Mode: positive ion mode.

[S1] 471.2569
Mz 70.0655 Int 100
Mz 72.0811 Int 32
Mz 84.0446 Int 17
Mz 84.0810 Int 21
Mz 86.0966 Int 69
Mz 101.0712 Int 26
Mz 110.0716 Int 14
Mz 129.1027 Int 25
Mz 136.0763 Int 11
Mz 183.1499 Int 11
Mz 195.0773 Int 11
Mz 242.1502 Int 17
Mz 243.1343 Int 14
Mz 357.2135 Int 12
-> Best ion formula, uncertain: C20H35N6O7+. Another ion of the same compound would help confirm this. tR 106 s.

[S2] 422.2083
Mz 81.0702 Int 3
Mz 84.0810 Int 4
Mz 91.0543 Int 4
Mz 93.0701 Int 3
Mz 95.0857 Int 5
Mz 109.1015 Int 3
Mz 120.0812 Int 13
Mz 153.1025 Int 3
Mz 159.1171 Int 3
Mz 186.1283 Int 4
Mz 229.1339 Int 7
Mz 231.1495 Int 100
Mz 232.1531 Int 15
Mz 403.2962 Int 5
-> Best ion formula, uncertain: C24H28N3O4+. tR 274 s.

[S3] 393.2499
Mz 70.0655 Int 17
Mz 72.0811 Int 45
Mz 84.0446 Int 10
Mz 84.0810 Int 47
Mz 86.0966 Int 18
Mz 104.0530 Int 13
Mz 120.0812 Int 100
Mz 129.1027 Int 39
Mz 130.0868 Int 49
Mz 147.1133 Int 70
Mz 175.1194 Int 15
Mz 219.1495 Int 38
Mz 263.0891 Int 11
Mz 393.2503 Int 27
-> [M+H]+ of C20H32N4O4; a weak lead is phenylalanylvalyllysine, CC(C)C(NC(=O)C(N)Cc1ccccc1)C(=O)NC(CCCCN)C(=O)O or something close to it. tR 28 s.
Chance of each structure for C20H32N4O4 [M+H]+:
- phenylalanylvalyllysine, CC(C)C(NC(=O)C(N)Cc1ccccc1)C(=O)NC(CCCCN)C(=O)O 0.11
- valylphenylalanyllysine, CC(C)C(N)C(=O)NC(Cc1ccccc1)C(=O)NC(CCCCN)C(=O)O 0.04
- none of these 0.85

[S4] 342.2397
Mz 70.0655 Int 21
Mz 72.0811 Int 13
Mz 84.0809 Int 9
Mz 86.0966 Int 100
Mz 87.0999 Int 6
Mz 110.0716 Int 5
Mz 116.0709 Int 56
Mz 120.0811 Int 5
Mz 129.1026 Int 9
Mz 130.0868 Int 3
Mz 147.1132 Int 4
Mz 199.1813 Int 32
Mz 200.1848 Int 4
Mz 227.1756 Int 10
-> [M+H]+ of C17H31N3O4; a weak lead is Ile-Ile-Pro, CCC(C)C(N)C(=O)NC(C(=O)N1CCCC1C(=O)O)C(C)CC or something close to it. tR 123 s.
Chance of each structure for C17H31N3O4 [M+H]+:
- Ile-Ile-Pro, CCC(C)C(N)C(=O)NC(C(=O)N1CCCC1C(=O)O)C(C)CC 0.25
- Ile-Leu-Pro, CCC(C)C(N)C(=O)NC(CC(C)C)C(=O)N1CCCC1C(=O)O 0.08
- Leu-Ile-Pro, CCC(C)C(NC(=O)C(N)CC(C)C)C(=O)N1CCCC1C(=O)O 0.05
- Leu-Leu-Pro, CC(C)CC(N)C(=O)NC(CC(C)C)C(=O)N1CCCC1C(=O)O 0.05
- none of these 0.57

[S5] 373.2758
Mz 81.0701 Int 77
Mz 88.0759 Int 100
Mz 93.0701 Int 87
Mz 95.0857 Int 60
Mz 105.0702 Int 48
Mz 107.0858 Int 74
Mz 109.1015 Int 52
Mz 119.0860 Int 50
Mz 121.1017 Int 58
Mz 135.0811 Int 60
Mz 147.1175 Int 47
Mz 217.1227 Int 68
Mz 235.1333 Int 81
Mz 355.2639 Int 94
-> Low-mass fragments fit 107.0858 C8H11+, 95.0857 C7H11+, 93.0701 C7H9+, 88.0759 C4H10NO+, 81.0701 C6H9+. tR 204 s.

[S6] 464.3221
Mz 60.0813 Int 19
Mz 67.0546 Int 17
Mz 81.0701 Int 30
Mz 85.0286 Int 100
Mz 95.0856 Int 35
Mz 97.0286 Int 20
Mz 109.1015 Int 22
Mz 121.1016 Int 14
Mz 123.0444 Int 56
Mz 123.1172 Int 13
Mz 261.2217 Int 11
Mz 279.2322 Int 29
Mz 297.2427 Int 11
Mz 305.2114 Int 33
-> Likely formula C23H42O8 ([M+NH4]+, ion C23H46NO8+). This scan alone may not settle the call. tR 247 s.

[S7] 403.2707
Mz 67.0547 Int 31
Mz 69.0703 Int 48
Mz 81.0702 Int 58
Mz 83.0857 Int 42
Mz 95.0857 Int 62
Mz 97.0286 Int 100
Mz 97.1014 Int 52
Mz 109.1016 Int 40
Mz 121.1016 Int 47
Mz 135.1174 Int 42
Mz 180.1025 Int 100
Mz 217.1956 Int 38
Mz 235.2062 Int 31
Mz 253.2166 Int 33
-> Candidate ion formulas, none certain: C22H35N4O3+ (100% of fragment height). If right, neutral C22H34N4O3, [M+H]+. Low-mass fragments fit 97.1014 C7H13+, 97.0286 C5H5O2+, 95.0857 C7H11+, 81.0702 C6H9+, 69.0703 C5H9+. tR 212 s.

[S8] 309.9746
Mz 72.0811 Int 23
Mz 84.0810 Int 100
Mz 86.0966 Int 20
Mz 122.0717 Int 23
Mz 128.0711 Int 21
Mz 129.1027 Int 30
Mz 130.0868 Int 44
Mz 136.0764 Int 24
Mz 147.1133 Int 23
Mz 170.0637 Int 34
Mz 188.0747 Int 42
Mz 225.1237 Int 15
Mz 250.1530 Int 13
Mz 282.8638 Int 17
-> Low-mass fragments fit 86.0966 C5H12N+, 84.0810 C5H10N+, 72.0811 C4H10N+. tR 15 s.

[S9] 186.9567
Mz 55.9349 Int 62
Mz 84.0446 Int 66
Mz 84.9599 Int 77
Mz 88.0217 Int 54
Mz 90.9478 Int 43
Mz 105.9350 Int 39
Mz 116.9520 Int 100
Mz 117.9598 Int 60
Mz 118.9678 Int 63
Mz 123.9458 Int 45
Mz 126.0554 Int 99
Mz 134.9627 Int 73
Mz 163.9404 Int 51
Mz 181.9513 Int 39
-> Reads as inorganic or metal-containing ion. tR 4 s.

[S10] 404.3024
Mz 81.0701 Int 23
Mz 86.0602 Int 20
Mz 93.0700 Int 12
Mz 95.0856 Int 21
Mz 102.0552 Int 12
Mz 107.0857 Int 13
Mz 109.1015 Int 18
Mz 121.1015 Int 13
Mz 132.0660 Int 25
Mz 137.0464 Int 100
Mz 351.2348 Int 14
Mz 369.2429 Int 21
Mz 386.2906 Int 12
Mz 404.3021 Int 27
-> Low-mass fragments fit 137.0464 C5H5N4O+, 132.0660 C5H10NO3+, 95.0856 C7H11+, 86.0602 C4H8NO+, 81.0701 C6H9+. tR 238 s.

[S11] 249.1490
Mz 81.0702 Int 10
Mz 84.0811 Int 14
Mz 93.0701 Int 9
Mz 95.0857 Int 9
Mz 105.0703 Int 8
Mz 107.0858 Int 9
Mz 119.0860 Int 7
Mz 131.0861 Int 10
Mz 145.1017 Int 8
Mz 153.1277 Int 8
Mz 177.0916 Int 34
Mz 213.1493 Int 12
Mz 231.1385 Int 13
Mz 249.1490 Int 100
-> Neutral losses: H2O to 231.1385. Low-mass fragments fit 131.0861 C10H11+, 107.0858 C8H11+, 95.0857 C7H11+, 84.0811 C5H10N+, 81.0702 C6H9+. tR 158 s.

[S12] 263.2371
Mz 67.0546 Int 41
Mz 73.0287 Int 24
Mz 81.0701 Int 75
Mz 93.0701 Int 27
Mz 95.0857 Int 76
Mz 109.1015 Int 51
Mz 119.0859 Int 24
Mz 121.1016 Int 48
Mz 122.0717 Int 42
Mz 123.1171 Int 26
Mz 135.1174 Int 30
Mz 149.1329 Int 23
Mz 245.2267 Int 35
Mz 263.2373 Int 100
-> Neutral losses: H2O to 245.2267. Low-mass fragments fit 135.1174 C10H15+, 109.1015 C8H13+, 95.0857 C7H11+, 81.0701 C6H9+, 67.0546 C5H7+. tR 268 s.

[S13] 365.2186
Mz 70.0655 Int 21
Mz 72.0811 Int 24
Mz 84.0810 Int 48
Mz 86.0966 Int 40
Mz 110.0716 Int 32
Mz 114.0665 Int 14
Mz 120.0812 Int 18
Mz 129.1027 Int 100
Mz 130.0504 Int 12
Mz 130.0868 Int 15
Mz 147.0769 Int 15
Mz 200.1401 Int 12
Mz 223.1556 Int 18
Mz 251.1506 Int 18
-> [M+H]+ of C18H28N4O4; a weak lead is alanylphenylalanyllysine, CC(N)C(=O)NC(Cc1ccccc1)C(=O)NC(CCCCN)C(=O)O or something close to it. tR 38 s.
Chance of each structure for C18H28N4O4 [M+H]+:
- Ala-Lys-Phe, CC(N)C(=O)NC(CCCCN)C(=O)NC(Cc1ccccc1)C(=O)O 0.05
- Lys-Ala-Phe, CC(NC(=O)C(N)CCCCN)C(=O)NC(Cc1ccccc1)C(=O)O 0.05
- Phe-Ala-Lys, CC(NC(=O)C(N)Cc1ccccc1)C(=O)NC(CCCCN)C(=O)O 0.04
- alanylphenylalanyllysine, CC(N)C(=O)NC(Cc1ccccc1)C(=O)NC(CCCCN)C(=O)O 0.03
- none of these 0.83

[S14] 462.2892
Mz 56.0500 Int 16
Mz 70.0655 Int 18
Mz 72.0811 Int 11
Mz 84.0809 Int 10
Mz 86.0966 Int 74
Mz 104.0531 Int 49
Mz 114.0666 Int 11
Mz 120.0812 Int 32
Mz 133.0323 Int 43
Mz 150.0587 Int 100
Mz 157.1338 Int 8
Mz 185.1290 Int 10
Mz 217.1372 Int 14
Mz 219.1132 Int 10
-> Best ion formula, uncertain: C23H44NO6S+. This scan alone may not settle the call. tR 181 s.

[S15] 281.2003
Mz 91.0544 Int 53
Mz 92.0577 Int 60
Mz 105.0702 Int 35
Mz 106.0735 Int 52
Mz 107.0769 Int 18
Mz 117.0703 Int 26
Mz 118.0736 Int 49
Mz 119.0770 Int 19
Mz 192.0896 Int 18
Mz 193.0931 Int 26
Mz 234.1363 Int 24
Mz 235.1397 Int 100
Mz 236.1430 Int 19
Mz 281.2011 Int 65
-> Low-mass fragments fit 117.0703 C9H9+, 105.0702 C8H9+, 91.0544 C7H7+. tR 224 s.

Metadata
Organism: Mus musculus
Instrument: Q-Exactive
Preparation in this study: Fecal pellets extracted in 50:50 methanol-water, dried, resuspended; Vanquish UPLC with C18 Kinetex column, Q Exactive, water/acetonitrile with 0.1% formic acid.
Sample metadata: material: feces
Dataset: assorted dataset
MassIVE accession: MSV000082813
